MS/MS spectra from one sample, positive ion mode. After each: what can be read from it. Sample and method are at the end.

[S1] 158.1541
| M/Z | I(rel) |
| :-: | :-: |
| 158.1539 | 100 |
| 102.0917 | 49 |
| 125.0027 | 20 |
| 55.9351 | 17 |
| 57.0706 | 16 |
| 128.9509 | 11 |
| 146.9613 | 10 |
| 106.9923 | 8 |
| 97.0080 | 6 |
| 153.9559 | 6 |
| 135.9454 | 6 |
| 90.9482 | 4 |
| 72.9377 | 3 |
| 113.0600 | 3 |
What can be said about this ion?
Likely formula C9H19NO ([M+H]+, ion C9H20NO+). RT = 438 s

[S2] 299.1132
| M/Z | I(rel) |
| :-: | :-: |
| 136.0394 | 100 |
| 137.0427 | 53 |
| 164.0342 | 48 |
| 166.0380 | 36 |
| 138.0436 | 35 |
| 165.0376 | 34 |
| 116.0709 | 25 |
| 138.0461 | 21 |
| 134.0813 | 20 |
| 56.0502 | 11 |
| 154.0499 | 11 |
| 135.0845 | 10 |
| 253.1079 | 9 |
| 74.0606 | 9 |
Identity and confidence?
Fragments with one fitting formula: 154.0499 C7H8NO3+, 134.0813 C5H12NO3+, 116.0709 C5H10NO2+. RT = 249 s

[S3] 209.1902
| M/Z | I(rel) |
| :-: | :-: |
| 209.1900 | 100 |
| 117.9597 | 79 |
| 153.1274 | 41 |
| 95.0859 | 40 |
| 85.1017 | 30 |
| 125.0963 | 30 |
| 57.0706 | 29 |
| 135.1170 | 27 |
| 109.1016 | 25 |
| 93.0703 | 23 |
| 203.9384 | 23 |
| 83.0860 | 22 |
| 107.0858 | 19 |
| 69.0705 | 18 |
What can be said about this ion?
Composition C14H25O+; not identified further. RT = 528 s.
Structure candidates for C14H26O2 [M+H-H2O]+, most likely first: 2,4,7,9-Tetramethyl-5-decyne-4,7-diol, CC(C)CC(C)(O)C#CC(C)(O)CC(C)C, p=0.30; none of these, p=0.70
Fragment ions: m/z 57.0706 C4H9+; m/z 69.0705 C5H9+; m/z 83.0860 C6H11+; m/z 85.1017 C6H13+; m/z 93.0703 C7H9+; m/z 95.0859 C7H11+; m/z 107.0858 C8H11+; m/z 109.1016 C8H13+; m/z 125.0963 C8H13O+; m/z 135.1170 C10H15+; m/z 153.1274 C10H17O+; m/z 209.1900 precursor

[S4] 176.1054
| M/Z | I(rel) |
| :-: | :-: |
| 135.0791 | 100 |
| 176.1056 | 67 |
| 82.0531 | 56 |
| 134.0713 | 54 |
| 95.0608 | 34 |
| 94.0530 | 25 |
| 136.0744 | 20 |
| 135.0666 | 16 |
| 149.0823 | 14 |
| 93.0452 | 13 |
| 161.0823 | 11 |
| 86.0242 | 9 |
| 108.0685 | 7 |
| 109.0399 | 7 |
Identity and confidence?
Fragments with one fitting formula: 161.0823 C8H9N4+, 149.0823 C7H9N4+, 135.0666 C6H7N4+, 134.0713 C7H8N3+, 86.0242 C3H4NO2+. RT = 663 s

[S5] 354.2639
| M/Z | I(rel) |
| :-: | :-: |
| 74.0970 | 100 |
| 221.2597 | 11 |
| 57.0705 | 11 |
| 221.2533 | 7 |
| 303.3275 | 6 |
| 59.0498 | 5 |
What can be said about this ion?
Composition C20H36NO4+; not identified further. A better scan would help confirm this. RT = 328 s.
Fragment ions: m/z 57.0705 C4H9+; m/z 59.0498 C3H7O+

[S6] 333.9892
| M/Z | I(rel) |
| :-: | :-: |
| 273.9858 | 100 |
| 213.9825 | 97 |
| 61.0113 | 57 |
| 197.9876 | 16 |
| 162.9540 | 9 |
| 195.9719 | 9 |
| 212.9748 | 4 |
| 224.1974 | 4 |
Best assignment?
Likely inorganic or metal-containing ion. RT = 46 s

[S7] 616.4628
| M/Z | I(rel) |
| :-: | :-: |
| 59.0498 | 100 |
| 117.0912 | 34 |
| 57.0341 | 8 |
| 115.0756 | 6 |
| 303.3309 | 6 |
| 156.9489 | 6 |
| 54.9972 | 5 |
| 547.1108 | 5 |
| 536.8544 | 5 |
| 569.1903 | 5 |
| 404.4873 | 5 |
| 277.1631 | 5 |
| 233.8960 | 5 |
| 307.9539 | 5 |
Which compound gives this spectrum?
[M+NH4]+ of C30H62O11; best candidate, uncertain: PPG (10), CC(O)COC(C)COC(C)COC(C)COC(C)COC(C)COC(C)COC(C)COC(C)COC(C)CO. Class: Organooxygen compounds. A better scan would help confirm this. RT = 499 s.
Structure candidates for C30H62O11 [M+NH4]+, most likely first: PPG (10), CC(O)COC(C)COC(C)COC(C)COC(C)COC(C)COC(C)COC(C)COC(C)COC(C)CO, p=0.54; CC(O)COC(C)COC(C)COC(C)COC(C)COCC(C)OCC(C)OCC(C)OCC(C)OCC(C)O, p=0.08; none of these, p=0.38
Fragment ions: m/z 57.0341 C3H5O+; m/z 59.0498 C3H7O+; m/z 115.0756 C6H11O2+; m/z 117.0912 C6H13O2+

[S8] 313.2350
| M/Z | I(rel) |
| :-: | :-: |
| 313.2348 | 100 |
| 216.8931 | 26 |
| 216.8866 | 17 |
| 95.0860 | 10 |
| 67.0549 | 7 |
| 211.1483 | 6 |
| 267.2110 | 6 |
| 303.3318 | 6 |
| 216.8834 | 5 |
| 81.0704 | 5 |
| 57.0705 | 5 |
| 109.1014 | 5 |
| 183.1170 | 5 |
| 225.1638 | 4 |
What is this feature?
Fragments with one fitting formula: 109.1014 C8H13+, 95.0860 C7H11+, 81.0704 C6H9+. RT = 596 s

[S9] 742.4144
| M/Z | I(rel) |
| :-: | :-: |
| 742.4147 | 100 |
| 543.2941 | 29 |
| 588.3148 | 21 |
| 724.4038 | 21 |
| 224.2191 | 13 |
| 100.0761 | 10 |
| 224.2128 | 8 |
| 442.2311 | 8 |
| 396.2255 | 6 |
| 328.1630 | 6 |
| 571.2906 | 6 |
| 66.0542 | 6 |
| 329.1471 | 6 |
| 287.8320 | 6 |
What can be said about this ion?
Tentatively Carfilzomib, CC(C)CC(NC(=O)C(CCc1ccccc1)NC(=O)CN1CCOCC1)C(=O)NC(Cc1ccccc1)C(=O)NC(CC(C)C)C(=O)C1(C)CO1 or a related isomer (C40H57N5O7, [M+Na]+). RT = 398 s.
Structure candidates for C40H57N5O7 [M+Na]+, most likely first: Carfilzomib, CC(C)CC(NC(=O)C(CCc1ccccc1)NC(=O)CN1CCOCC1)C(=O)NC(Cc1ccccc1)C(=O)NC(CC(C)C)C(=O)C1(C)CO1, p=0.55; CCCCC(NC(=O)C(Cc1ccccc1)NC(=O)C(CC(C)C)NC(=O)C(CCc1ccccc1)NC(=O)CN1CCOCC1)C(=O)C1(C)CO1, p=0.03; none of these, p=0.42
Fragment ions: m/z 100.0761 C5H10NO+; m/z 224.2128 C13H26N3+; m/z 329.1471 C16H22N2NaO4+; m/z 543.2941 C30H40N4NaO4+; m/z 588.3148 C31H43N5NaO5+; m/z 724.4038 C40H55N5NaO6+; m/z 742.4147 precursor

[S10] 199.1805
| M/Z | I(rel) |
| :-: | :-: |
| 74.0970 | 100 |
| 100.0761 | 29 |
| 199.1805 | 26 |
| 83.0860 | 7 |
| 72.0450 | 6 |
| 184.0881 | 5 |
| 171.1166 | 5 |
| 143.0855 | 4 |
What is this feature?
Tentatively 3-cyclohexyl-1,1-diethylurea, CCN(CC)C(=O)NC1CCCCC1 or a related isomer (C11H22N2O, [M+H]+). Class: Organic carbonic acids and derivatives. RT = 122 s.
Structure candidates for C11H22N2O [M+H]+, most likely first: 3-cyclohexyl-1,1-diethylurea, CCN(CC)C(=O)NC1CCCCC1, p=0.27; none of these, p=0.73
Fragment ions: m/z 72.0450 C3H6NO+; m/z 74.0970 C4H12N+; m/z 83.0860 C6H11+; m/z 100.0761 C5H10NO+; m/z 199.1805 precursor

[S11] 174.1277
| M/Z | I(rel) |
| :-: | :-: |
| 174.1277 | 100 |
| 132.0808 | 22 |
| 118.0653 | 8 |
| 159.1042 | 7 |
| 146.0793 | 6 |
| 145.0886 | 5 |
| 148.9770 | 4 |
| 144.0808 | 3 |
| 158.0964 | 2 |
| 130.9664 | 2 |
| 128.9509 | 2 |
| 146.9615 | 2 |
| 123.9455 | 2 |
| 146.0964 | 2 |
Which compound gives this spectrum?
Likely 2,2,4-Trimethyl-1,2-dihydroquinoline, CC1=CC(C)(C)Nc2ccccc21 (C12H15N, [M+H]+). Class: Quinolines and derivatives. RT = 496 s.
Structure candidates for C12H15N [M+H]+, most likely first: 2,2,4-Trimethyl-1,2-dihydroquinoline, CC1=CC(C)(C)Nc2ccccc21, p=0.87; none of these, p=0.13
Fragment ions: m/z 118.0653 C8H8N+; m/z 132.0808 C9H10N+; m/z 144.0808 C10H10N+; m/z 145.0886 C10H11N+•; m/z 146.0964 C10H12N+; m/z 158.0964 C11H12N+; m/z 159.1042 C11H13N+•; m/z 174.1277 precursor

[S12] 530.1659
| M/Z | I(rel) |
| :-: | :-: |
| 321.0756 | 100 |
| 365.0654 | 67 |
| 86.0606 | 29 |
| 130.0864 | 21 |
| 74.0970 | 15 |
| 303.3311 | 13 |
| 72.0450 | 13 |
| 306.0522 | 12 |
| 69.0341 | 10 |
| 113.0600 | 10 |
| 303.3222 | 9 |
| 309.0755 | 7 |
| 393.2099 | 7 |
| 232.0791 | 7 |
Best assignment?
Likely formula C26H27NO11 ([M+H]+, ion C26H28NO11+). Class: Anthracyclines. RT = 296 s.
Structure candidates for C26H27NO11 [M+H]+, most likely first: COc1cccc2c1C(=O)c1c(O)c3c(c(O)c1C2=O)CC(O)(C(=O)O)CC3OC1CC(N)C(O)C(C)O1, p=0.46; CC1OC(OC2CC(C)(O)C(C(=O)O)c3c(O)c4c(c(O)c32)C(=O)c2c(O)cccc2C4=O)CC(N)C1O, p=0.05; CC1OC(OC2CC(O)(C(=O)CO)Cc3c(O)c4c(c(O)c32)C(=O)c2c(O)cccc2C4=O)CC(N)C1O, p=0.04; none of these, p=0.45
Fragment ions: m/z 69.0341 C4H5O+; m/z 72.0450 C3H6NO+; m/z 74.0970 C4H12N+; m/z 86.0606 C4H8NO+; m/z 113.0600 C6H9O2+; m/z 130.0864 C6H12NO2+; m/z 306.0522 C18H10O5+•; m/z 309.0755 C18H13O5+; m/z 321.0756 C19H13O5+; m/z 365.0654 C20H13O7+

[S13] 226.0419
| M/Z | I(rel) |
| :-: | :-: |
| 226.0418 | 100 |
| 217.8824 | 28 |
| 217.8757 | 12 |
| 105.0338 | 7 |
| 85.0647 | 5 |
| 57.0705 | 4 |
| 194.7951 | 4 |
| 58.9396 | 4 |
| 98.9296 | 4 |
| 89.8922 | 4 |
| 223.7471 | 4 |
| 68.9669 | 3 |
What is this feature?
Likely inorganic or metal-containing ion. RT = 908 s

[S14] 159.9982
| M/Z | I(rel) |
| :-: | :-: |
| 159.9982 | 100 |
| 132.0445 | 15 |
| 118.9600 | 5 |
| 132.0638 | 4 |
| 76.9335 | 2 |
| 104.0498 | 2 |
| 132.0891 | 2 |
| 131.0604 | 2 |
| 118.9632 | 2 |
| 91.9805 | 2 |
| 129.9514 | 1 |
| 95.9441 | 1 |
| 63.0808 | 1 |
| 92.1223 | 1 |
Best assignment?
Unknown. RT = 591 s

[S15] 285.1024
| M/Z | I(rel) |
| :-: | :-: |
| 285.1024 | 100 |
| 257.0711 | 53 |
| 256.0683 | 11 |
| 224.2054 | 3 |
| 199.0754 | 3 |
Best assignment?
Precursor loses C2H4 to 257.0711. Candidate ion formulas, none certain: C19H13N2O+ (score 0.13, explains 32%). RT = 496 s

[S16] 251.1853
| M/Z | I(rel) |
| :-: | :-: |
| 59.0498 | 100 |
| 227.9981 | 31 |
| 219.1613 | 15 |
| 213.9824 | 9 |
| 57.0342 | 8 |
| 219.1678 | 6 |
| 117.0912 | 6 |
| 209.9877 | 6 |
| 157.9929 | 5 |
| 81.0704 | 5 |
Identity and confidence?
[M+H]+ of C12H26O5; best candidate, uncertain: Tetrapropylene glycol, CC(O)COC(C)COC(C)COC(C)CO. RT = 227 s.
Structure candidates for C12H26O5 [M+H]+, most likely first: Tetrapropylene glycol, CC(O)COC(C)COC(C)COC(C)CO, p=0.59; CC(O)COC(C)COCC(C)OCC(C)O, p=0.04; none of these, p=0.37
Fragment ions: m/z 57.0342 C3H5O+; m/z 59.0498 C3H7O+; m/z 81.0704 C6H9+; m/z 117.0912 C6H13O2+

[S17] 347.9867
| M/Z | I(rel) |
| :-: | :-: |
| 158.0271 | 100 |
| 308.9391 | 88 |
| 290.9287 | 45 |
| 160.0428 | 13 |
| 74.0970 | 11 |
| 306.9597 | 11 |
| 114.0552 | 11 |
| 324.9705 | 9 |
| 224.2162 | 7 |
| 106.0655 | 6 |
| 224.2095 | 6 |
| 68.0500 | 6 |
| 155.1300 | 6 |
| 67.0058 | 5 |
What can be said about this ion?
Fragments with one fitting formula: 114.0552 C5H8NO2+, 106.0655 C7H8N+, 68.0500 C4H6N+. RT = 206 s

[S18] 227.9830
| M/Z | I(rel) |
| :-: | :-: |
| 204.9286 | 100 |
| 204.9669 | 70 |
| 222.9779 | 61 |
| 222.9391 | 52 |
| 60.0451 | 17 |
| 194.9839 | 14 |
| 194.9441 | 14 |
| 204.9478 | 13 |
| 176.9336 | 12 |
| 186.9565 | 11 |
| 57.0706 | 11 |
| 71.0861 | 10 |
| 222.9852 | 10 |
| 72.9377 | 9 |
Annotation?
Likely inorganic or metal-containing ion. RT = 31 s

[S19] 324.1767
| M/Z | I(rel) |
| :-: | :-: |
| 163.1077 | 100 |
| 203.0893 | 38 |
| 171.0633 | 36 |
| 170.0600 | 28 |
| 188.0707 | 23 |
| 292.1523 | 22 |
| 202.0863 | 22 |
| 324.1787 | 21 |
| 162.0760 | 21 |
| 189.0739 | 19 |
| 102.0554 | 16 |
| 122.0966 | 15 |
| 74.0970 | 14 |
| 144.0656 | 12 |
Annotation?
Tentative composition C12H26N3O7+. RT = 272 s.
Structure candidates for C12H25N3O7 [M+H]+, most likely first: Paromamine, NC1CC(N)C(OC2OC(CO)C(O)C(O)C2N)C(O)C1O, p=0.30; 4-O-(6-Amino-6-deoxy-glucopyranosyl)-2-deoxy-streptamine, NCC1OC(OC2C(N)CC(N)C(O)C2O)C(O)C(O)C1O, p=0.14; none of these, p=0.56
Fragment ions: m/z 74.0970 C4H12N+; m/z 102.0554 C4H8NO2+; m/z 122.0966 C8H12N+; m/z 144.0656 C6H10NO3+; m/z 162.0760 C6H12NO4+; m/z 163.1077 C6H15N2O3+; m/z 170.0600 C11H8NO+; m/z 171.0633 C6H9N3O3+•; m/z 324.1787 precursor

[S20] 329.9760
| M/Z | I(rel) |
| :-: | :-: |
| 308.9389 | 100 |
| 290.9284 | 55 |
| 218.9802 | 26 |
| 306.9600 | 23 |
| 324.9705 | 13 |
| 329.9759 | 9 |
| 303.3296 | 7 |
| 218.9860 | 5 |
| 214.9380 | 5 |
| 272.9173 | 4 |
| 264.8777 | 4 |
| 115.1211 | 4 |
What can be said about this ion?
Likely inorganic or metal-containing ion. RT = 163 s

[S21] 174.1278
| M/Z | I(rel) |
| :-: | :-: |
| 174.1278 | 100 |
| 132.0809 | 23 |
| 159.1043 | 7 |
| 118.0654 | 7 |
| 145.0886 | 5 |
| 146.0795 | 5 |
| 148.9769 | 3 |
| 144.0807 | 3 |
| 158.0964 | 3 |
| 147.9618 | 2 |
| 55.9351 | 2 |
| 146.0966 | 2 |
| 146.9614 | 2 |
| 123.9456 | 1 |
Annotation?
Likely 2,2,4-Trimethyl-1,2-dihydroquinoline, CC1=CC(C)(C)Nc2ccccc21 (C12H15N, [M+H]+). Class: Quinolines and derivatives. RT = 432 s.
Structure candidates for C12H15N [M+H]+, most likely first: 2,2,4-Trimethyl-1,2-dihydroquinoline, CC1=CC(C)(C)Nc2ccccc21, p=0.88; none of these, p=0.12
Fragment ions: m/z 118.0654 C8H8N+; m/z 132.0809 C9H10N+; m/z 144.0807 C10H10N+; m/z 145.0886 C10H11N+•; m/z 146.0966 C10H12N+; m/z 158.0964 C11H12N+; m/z 159.1043 C11H13N+•; m/z 174.1278 precursor

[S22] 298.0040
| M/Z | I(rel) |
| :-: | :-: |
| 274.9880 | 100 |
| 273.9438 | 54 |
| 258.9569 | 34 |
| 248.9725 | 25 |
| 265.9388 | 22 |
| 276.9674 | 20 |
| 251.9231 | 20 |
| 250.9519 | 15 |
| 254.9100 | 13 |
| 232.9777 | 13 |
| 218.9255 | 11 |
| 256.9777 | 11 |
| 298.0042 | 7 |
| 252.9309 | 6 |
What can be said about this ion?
Likely inorganic or metal-containing ion. RT = 232 s

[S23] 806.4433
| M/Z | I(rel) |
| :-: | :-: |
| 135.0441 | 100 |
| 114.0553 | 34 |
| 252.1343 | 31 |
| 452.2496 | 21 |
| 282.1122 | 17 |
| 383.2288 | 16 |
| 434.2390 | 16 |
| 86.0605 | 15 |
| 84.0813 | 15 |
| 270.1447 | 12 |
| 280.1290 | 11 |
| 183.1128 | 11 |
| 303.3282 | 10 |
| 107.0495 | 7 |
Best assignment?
Fragments with one fitting formula: 114.0553 C5H8NO2+, 107.0495 C7H7O+, 86.0605 C4H8NO+, 84.0813 C5H10N+. RT = 560 s

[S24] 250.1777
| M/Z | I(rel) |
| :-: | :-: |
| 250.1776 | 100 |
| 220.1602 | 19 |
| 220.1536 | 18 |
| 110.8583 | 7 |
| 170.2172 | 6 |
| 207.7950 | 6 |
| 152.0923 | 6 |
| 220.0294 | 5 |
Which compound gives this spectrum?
Tentative composition C13H25NNaO2+. Another ion of the same compound would help confirm this. RT = 828 s

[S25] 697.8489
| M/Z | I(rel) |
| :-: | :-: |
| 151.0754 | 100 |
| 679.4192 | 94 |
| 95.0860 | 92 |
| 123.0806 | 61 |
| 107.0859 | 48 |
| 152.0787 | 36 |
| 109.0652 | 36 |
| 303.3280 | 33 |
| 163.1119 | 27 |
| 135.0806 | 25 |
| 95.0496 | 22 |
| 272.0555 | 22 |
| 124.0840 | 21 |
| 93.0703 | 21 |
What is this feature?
Fragments with one fitting formula: 163.1119 C11H15O+, 151.0754 C9H11O2+, 135.0806 C9H11O+, 123.0806 C8H11O+, 109.0652 C7H9O+, 107.0859 C8H11+, 95.0860 C7H11+, 95.0496 C6H7O+, 93.0703 C7H9+. RT = 693 s

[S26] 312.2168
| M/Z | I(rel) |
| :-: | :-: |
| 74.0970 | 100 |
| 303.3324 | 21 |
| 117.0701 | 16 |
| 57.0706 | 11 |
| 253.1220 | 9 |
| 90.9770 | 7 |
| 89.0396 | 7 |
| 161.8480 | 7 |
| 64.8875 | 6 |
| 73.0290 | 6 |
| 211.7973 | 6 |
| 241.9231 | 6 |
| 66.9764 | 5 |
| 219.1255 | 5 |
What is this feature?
Composition C17H30NO4+; not identified further. A better scan would help confirm this. RT = 268 s.
Fragment ions: m/z 57.0706 C4H9+; m/z 73.0290 C3H5O2+; m/z 74.0970 C4H12N+; m/z 89.0396 C7H5+; m/z 117.0701 C9H9+

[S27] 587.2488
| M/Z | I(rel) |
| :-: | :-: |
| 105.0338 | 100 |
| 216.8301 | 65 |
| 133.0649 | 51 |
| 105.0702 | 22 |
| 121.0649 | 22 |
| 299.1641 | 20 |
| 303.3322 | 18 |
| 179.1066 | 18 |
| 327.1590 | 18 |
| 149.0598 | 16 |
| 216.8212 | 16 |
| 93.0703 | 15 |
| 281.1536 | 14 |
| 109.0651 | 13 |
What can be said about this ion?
[M+H]+ of C31H38O11; best candidate, uncertain: Baccatin III, CC(=O)OC1=C2C(C)C(O)CC(O)(C(OC(=O)c3ccccc3)C3C4(OC(C)=O)COC4CC(O)C3(C)C1=O)C2(C)C. Class: Prenol lipids. RT = 426 s.
Structure candidates for C31H38O11 [M+H]+, most likely first: Baccatin III, CC(=O)OC1=C2C(C)C(O)CC(O)(C(OC(=O)c3ccccc3)C3C4(OC(C)=O)COC4CC(O)C3(C)C1=O)C2(C)C, p=0.55; CC(=O)OC1C(=O)C2(C)C(O)CC3OCC3(OC(=O)c3ccccc3)C2C(OC(C)=O)C2(O)CC(O)C(C)=C1C2(C)C, p=0.05; CC(=O)OC1C(=O)C2(C)C(O)CC3OCC3(OC(C)=O)C2C(OC(=O)c2ccccc2)C2C(O)C(O)C(C)=C1C2(C)C, p=0.04; CC(=O)OC1CC2(O)C(OC(=O)c3ccccc3)C3C(O)(CO)C=CC(=O)C3(C)C(O)C(OC(C)=O)C(=C1C)C2(C)C, p=0.04; none of these, p=0.32
Fragment ions: m/z 93.0703 C7H9+; m/z 105.0338 C7H5O+; m/z 105.0702 C8H9+; m/z 109.0651 C7H9O+; m/z 121.0649 C8H9O+; m/z 133.0649 C9H9O+; m/z 149.0598 C9H9O2+; m/z 179.1066 C11H15O2+; m/z 281.1536 C19H21O2+; m/z 299.1641 C19H23O3+; m/z 327.1590 C20H23O4+

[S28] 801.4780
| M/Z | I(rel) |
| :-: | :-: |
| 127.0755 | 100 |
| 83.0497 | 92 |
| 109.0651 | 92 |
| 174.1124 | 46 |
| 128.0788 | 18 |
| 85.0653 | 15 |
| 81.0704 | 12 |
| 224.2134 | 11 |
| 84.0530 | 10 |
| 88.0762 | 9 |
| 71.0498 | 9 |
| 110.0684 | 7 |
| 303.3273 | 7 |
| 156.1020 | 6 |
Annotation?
Fragments with one fitting formula: 174.1124 C8H16NO3+, 156.1020 C8H14NO2+, 127.0755 C7H11O2+, 109.0651 C7H9O+, 88.0762 C4H10NO+, 85.0653 C5H9O+, 83.0497 C5H7O+, 81.0704 C6H9+. RT = 381 s

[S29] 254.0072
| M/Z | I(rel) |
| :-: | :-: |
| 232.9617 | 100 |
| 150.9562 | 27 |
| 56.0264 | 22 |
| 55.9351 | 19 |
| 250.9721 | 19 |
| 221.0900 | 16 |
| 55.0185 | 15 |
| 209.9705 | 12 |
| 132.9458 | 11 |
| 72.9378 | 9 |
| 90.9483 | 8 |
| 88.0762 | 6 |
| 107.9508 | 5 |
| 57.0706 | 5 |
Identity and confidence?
Likely inorganic or metal-containing ion. RT = 218 s

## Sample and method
MS platform: Q Exactive HF
Preparation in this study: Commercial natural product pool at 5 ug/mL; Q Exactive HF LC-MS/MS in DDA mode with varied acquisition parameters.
Method: DDA, MS2 resolution 60K
Material: commercial natural products pool
Dose: 5 ug/mL
Title: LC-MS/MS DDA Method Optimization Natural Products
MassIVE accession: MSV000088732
